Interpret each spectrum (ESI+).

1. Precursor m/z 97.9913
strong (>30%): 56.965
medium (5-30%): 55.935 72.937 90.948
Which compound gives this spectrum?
Reads as inorganic or metal-containing ion. It comes off at 485 s.

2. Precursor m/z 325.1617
strong (>30%): 123.041 [C5H8NaO2+] 325.162 [C15H26NaO6+ (precursor)]
medium (5-30%): 137.058 [C6H10NaO2+] 211.094 [C9H16NaO4+] 237.110 [C11H18NaO4+ loss of C4H8O2]
Which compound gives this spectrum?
Likely formula C15H26O6 ([M+Na]+, ion C15H26NaO6+). It comes off at 487 s.
Ranked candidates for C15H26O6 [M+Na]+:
  Tributyrin (C4:0), CCCC(=O)OCC(COC(=O)CCC)OC(=O)CCC: 0.15
  tributyrylglycerol, CCCC(=O)C(O)(CO)C(O)(C(=O)CCC)C(=O)CCC: 0.06
  something else: 0.79

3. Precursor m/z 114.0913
strong (>30%): 114.091 [C6H12NO+ (precursor)]
medium (5-30%): 55.054 [C4H7+ loss of C2H5NO] 55.935 69.070 [C5H9+ loss of CH3NO] 72.937 79.054 [C6H7+ loss of H2O + NH3] 90.948
weak (<5%): 55.018 [C3H3O+ loss of C3H9N] 96.081 [C6H10N+ loss of H2O] 97.065 [C6H9O+ loss of NH3]
What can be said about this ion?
Ion formula C6H12NO+; adduct and structure open. It comes off at 488 s.

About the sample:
Source: Homo sapiens
Instrument: Q Exactive
This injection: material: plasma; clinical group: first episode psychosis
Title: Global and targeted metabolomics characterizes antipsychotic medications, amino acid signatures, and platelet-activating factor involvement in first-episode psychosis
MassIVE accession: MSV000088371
